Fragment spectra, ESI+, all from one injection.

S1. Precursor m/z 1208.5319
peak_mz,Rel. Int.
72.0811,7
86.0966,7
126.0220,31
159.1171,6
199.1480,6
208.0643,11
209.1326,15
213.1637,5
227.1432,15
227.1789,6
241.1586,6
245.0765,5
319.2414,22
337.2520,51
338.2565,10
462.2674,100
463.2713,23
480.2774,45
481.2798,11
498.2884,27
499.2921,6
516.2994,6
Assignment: Small ions: 159.1171 C12H15+, 86.0966 C5H12N+, 72.0811 C4H10N+. tR 191 s.

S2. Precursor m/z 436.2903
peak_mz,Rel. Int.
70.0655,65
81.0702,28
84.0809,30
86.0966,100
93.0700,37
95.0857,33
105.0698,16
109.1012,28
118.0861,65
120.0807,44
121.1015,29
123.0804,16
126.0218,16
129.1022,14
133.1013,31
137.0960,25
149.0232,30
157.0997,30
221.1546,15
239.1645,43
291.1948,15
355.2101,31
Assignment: Formula candidates: C21H42NO8+ (92% of fragment height); C25H42NO3S+ (95% of fragment height). Small ions: 133.1013 C10H13+, 121.1015 C9H13+, 120.0807 C8H10N+, 118.0861 C5H12NO2+, 109.1012 C8H13+, 105.0698 C8H9+, 95.0857 C7H11+, 93.0700 C7H9+, 86.0966 C5H12N+, 84.0809 C5H10N+, 81.0702 C6H9+, 70.0655 C4H8N+. tR 180 s.

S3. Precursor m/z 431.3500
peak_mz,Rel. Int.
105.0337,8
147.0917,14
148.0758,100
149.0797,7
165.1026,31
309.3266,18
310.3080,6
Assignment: Formula candidates: C23H47N2O5+ (82% of fragment height). tR 352 s.

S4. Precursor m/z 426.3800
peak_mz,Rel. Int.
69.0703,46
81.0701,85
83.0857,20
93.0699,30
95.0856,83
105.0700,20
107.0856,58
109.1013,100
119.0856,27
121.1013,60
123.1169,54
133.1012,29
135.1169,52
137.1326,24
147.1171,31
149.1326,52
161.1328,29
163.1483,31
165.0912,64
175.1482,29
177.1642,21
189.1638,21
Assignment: Small ions: 163.1483 C12H19+, 161.1328 C12H17+, 149.1326 C11H17+, 147.1171 C11H15+, 137.1326 C10H17+, 135.1169 C10H15+, 133.1012 C10H13+, 123.1169 C9H15+, 121.1013 C9H13+, 119.0856 C9H11+, 109.1013 C8H13+, 107.0856 C8H11+, 105.0700 C8H9+, 95.0856 C7H11+, 93.0699 C7H9+, 83.0857 C6H11+, 81.0701 C6H9+, 69.0703 C5H9+. tR 337 s.

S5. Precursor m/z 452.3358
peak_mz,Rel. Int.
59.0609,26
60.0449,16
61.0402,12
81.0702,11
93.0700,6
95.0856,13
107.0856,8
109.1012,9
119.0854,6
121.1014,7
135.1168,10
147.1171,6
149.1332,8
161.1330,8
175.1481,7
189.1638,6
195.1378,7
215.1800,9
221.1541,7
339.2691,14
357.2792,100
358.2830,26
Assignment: Tentatively CC(=O)OC1CC2CC(O)CCC2(C)C2CCC3(C)C(C(C)CCC(=O)O)CCC3C12 or a related isomer (C26H42O5, [M+NH4]+). Class: Steroids and steroid derivatives. (p = 0.51). tR 298 s.
Peaks: 81.0702 = C6H9+ | 93.0700 = C7H9+ | 95.0856 = C7H11+ | 107.0856 = C8H11+ | 109.1012 = C8H13+ | 119.0854 = C9H11+ | 121.1014 = C9H13+ | 135.1168 = C10H15+ | 147.1171 = C11H15+ | 149.1332 = C11H17+ | 161.1330 = C12H17+ | 175.1481 = C13H19+ | 189.1638 = C14H21+ | 195.1378 = C12H19O2+ | 215.1800 = C16H23+ | 221.1541 = C14H21O2+ | 339.2691 = C24H35O+ (C2H11NO4 lost) | 357.2792 = C24H37O2+ (C2H9NO3 lost)
Ranked candidates for C26H42O5 [M+NH4]+: CC(=O)OC1CCC2(C)C(CCC3C2CC(O)C2(C)C(C(C)CCC(=O)O)CCC32)C1 (0.25) | CC(=O)OC1CCC2(C)C(C1)CC(O)C1C2CCC2(C)C(C(C)CCC(=O)O)CCC12 (0.13) | CC(=O)OC1CC2CC(O)CCC2(C)C2CCC3(C)C(C(C)CCC(=O)O)CCC3C12 (0.13) | CC(=O)OC1CC2C(CCC3CC(O)CCC32C)C2CCC(C(C)CCC(=O)O)C12C (0.07) | not listed (0.42)

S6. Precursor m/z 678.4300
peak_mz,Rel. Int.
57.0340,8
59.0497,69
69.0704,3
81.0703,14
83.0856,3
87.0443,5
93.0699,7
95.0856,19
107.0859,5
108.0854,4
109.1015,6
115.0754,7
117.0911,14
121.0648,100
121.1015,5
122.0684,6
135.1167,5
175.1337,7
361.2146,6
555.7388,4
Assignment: Small ions: 109.1015 C8H13+, 95.0856 C7H11+, 93.0699 C7H9+, 81.0703 C6H9+, 59.0497 C3H7O+, 57.0340 C3H5O+. tR 340 s.

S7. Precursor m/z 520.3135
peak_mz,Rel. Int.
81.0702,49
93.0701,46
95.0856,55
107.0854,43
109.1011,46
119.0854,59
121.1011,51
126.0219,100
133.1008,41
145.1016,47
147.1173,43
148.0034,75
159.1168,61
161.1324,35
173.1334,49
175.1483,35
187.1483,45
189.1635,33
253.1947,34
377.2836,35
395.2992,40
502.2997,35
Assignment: Small ions: 173.1334 C13H17+, 161.1324 C12H17+, 159.1168 C12H15+, 147.1173 C11H15+, 145.1016 C11H13+, 133.1008 C10H13+, 121.1011 C9H13+, 119.0854 C9H11+, 109.1011 C8H13+, 107.0854 C8H11+, 95.0856 C7H11+, 93.0701 C7H9+, 81.0702 C6H9+. tR 228 s.

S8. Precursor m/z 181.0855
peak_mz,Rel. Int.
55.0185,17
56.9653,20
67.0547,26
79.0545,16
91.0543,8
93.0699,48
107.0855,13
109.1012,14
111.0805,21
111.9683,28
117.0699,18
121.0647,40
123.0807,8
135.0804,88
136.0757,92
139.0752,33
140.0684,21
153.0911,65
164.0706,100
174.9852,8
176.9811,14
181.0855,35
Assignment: Ion formula C10H13O3+; adduct and structure open. (p = 0.99). tR 154 s.
Peaks: 55.0185 = C3H3O+ (C7H10O2 lost) | 67.0547 = C5H7+ (C5H6O3 lost) | 79.0545 = C6H7+ (C4H6O3 lost) | 91.0543 = C7H7+ (C3H6O3 lost) | 93.0699 = C7H9+ (C3H4O3 lost) | 107.0855 = C8H11+ (C2H2O3 lost) | 109.1012 = C8H13+ (C2O3 lost) | 111.0805 = C7H11O+ (C3H2O2 lost) | 117.0699 = C9H9+ (CH2O2 + H2O lost) | 121.0647 = C8H9O+ (C2H4O2 lost) | 123.0807 = C8H11O+ (C2H2O2 lost) | 135.0804 = C9H11O+ (CH2O2 lost) | 139.0752 = C8H11O2+ (C2H2O lost) | 153.0911 = C9H13O2+ (CO lost) | 181.0855 = precursor

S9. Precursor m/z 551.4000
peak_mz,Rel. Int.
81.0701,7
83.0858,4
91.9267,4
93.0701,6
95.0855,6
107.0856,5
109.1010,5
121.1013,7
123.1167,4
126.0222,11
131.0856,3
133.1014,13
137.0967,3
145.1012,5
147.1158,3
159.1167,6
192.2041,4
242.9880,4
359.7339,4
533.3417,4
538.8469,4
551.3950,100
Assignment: Small ions: 159.1167 C12H15+, 145.1012 C11H13+, 133.1014 C10H13+, 131.0856 C10H11+, 123.1167 C9H15+, 121.1013 C9H13+, 109.1010 C8H13+, 107.0856 C8H11+, 95.0855 C7H11+, 93.0701 C7H9+, 83.0858 C6H11+, 81.0701 C6H9+. tR 242 s.

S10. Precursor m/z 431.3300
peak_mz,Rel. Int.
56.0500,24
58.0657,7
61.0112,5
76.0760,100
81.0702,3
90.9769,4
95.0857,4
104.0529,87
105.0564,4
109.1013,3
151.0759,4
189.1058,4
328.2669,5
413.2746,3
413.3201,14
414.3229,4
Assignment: Ion formula probably C23H47N2O3S+. (p = 0.87). tR 330 s.
Peaks: 56.0500 = C3H6N+ | 58.0657 = C3H8N+ | 61.0112 = C2H5S+ | 76.0760 = C3H10NO+ | 95.0857 = C7H11+ | 104.0529 = C4H10NS+ | 189.1058 = C8H17N2OS+ | 328.2669 = C19H38NOS+ (C4H9NO2 lost) | 413.3201 = C23H45N2O2S+ (H2O lost)

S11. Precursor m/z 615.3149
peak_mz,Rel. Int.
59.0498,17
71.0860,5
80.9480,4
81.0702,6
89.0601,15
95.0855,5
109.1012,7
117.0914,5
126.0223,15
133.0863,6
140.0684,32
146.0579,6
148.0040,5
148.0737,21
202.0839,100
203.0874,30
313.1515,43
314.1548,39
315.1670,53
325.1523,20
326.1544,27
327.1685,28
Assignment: [M+Na]+ of C33H44N4O6; best candidate, uncertain: Urobilinogen, CCC1=C(C)C(Cc2[nH]c(Cc3[nH]c(CC4NC(=O)C(C)=C4CC)c(C)c3CCC(=O)O)c(CCC(=O)O)c2C)NC1=O. Class: Tetrapyrroles and derivatives. (p = 0.50). tR 322 s.
Peaks: 59.0498 = C3H7O+ | 71.0860 = C5H11+ | 81.0702 = C6H9+ | 95.0855 = C7H11+ | 109.1012 = C8H13+ | 117.0914 = C6H13O2+ | 140.0684 = C5H11NNaO2+ | 146.0579 = C7H9NNaO+ | 148.0737 = C7H11NNaO+ | 314.1548 = C22H20NO+
Ranked candidates for C33H44N4O6 [M+Na]+: Urobilinogen, CCC1=C(C)C(Cc2[nH]c(Cc3[nH]c(CC4NC(=O)C(C)=C4CC)c(C)c3CCC(=O)O)c(CCC(=O)O)c2C)NC1=O (0.50) | CCC1=C(C)C(Cc2[nH]c(Cc3[nH]c(CC4NC(=O)C(CC)=C4C)c(C)c3CCC(=O)O)c(CCC(=O)O)c2C)NC1=O (0.16) | not listed (0.34)

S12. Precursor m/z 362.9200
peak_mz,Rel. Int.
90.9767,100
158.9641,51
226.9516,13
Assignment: Likely inorganic or metal-containing ion. (p = 0.80). tR 450 s.

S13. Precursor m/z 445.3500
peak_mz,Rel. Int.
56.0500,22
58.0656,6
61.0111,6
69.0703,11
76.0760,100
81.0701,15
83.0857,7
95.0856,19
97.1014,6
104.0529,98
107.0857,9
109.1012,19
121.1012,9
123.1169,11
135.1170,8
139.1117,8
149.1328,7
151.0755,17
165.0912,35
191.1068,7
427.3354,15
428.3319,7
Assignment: Small ions: 149.1328 C11H17+, 135.1170 C10H15+, 123.1169 C9H15+, 121.1012 C9H13+, 109.1012 C8H13+, 107.0857 C8H11+, 97.1014 C7H13+, 95.0856 C7H11+, 83.0857 C6H11+, 81.0701 C6H9+, 76.0760 C3H10NO+, 69.0703 C5H9+, 58.0656 C3H8N+, 56.0500 C3H6N+. tR 336 s.

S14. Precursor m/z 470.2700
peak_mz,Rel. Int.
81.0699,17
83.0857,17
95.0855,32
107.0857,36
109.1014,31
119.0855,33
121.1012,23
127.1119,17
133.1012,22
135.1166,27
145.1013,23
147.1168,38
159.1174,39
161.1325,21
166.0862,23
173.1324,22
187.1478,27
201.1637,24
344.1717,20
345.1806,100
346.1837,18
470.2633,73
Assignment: Small ions: 173.1324 C13H17+, 161.1325 C12H17+, 159.1174 C12H15+, 147.1168 C11H15+, 145.1013 C11H13+, 135.1166 C10H15+, 133.1012 C10H13+, 121.1012 C9H13+, 119.0855 C9H11+, 109.1014 C8H13+, 107.0857 C8H11+, 95.0855 C7H11+, 83.0857 C6H11+, 81.0699 C6H9+. tR 270 s.

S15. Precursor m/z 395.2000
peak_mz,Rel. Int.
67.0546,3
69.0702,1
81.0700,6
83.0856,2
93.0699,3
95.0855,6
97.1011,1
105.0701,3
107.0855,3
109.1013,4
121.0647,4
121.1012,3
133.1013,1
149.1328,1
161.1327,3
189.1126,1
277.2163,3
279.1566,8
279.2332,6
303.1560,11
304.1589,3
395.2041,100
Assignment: Small ions: 161.1327 C12H17+, 149.1328 C11H17+, 133.1013 C10H13+, 121.1012 C9H13+, 109.1013 C8H13+, 107.0855 C8H11+, 105.0701 C8H9+, 97.1011 C7H13+, 95.0855 C7H11+, 93.0699 C7H9+, 83.0856 C6H11+, 81.0700 C6H9+, 69.0702 C5H9+, 67.0546 C5H7+. tR 225 s.

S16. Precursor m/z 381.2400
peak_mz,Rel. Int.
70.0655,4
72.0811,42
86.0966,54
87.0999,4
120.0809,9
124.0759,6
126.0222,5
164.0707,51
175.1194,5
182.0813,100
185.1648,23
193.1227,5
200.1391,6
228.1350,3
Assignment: Formula candidates: C20H33N2O5+ (91% of fragment height). Small ions: 120.0809 C8H10N+, 86.0966 C5H12N+, 72.0811 C4H10N+. tR 160 s.

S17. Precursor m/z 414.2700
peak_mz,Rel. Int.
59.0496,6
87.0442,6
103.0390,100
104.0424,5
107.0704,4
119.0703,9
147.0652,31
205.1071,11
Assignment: Ion formula probably C18H40NO9+. (p = 0.61). tR 175 s.
Peaks: 59.0496 = C3H7O+ | 87.0442 = C4H7O2+ | 103.0390 = C4H7O3+ | 107.0704 = C4H11O3+ | 119.0703 = C5H11O3+ | 147.0652 = C6H11O4+ | 205.1071 = C9H17O5+

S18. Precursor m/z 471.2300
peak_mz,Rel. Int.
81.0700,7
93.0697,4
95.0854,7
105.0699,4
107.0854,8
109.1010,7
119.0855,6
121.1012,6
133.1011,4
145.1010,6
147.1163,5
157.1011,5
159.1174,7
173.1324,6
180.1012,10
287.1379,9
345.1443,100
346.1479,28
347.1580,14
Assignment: Small ions: 173.1324 C13H17+, 159.1174 C12H15+, 145.1010 C11H13+, 121.1012 C9H13+, 119.0855 C9H11+, 109.1010 C8H13+, 107.0854 C8H11+, 95.0854 C7H11+, 81.0700 C6H9+. tR 209 s.

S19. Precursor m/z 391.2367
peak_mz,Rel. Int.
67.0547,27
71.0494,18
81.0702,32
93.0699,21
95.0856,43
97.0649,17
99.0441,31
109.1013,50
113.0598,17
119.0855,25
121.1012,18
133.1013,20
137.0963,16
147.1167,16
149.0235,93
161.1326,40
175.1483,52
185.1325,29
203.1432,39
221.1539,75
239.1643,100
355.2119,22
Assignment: Ion C19H35O8+, likely [M+H]+ of C19H34O8; structure open. (p = 0.78). tR 180 s.
Peaks: 67.0547 = C5H7+ | 71.0494 = C4H7O+ | 81.0702 = C6H9+ | 93.0699 = C7H9+ | 95.0856 = C7H11+ | 97.0649 = C6H9O+ | 99.0441 = C5H7O2+ | 109.1013 = C8H13+ | 113.0598 = C6H9O2+ | 119.0855 = C9H11+ | 121.1012 = C9H13+ | 133.1013 = C10H13+ | 137.0963 = C9H13O+ | 147.1167 = C11H15+ | 149.0235 = C8H5O3+ | 161.1326 = C12H17+ | 175.1483 = C13H19+ | 185.1325 = C14H17+ | 203.1432 = C14H19O+ (C5H16O7 lost) | 239.1643 = C14H23O3+ (C5H12O5 lost) | 355.2119 = C19H31O6+ (2 H2O lost)

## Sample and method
Organism: Mus musculus
Instrument: Q Exactive
Preparation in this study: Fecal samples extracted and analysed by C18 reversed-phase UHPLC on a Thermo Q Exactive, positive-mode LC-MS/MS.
Treatment: sleep disruption
Material: feces
Latitude and longitude as deposited: 42.06 N, 87.67 W
Medium: high-fat diet
Method: C18 RP UHPLC, Q Exactive, positive mode
Strain: C57BL/6N
Time: day 4 of sleep disruption
Dataset: ONR MouseStudy
